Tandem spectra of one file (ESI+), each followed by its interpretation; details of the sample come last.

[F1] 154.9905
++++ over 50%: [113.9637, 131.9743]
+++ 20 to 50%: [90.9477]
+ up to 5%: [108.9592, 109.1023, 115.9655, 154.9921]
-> Likely inorganic or metal-containing ion. Retention time: 4.6 min.

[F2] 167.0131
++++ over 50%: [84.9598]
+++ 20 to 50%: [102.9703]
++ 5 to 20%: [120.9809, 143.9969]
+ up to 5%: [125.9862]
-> Likely inorganic or metal-containing ion. Retention time: 4.6 min.

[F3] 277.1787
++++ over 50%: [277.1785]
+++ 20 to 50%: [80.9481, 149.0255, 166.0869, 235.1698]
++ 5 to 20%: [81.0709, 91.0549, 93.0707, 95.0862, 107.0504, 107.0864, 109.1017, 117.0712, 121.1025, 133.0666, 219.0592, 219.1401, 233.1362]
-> Best ion formula, uncertain: C17H25O3+. This scan alone may not settle the call. Retention time: 4.6 min.

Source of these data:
Organism: Zea mays
Acquired on: Q-Exactive
Preparation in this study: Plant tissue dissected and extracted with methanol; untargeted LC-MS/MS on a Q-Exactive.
Sample: extract: methanol; treatment: untreated control; material: corn plant tissue
Title: Corn-Bacillus Interaction V
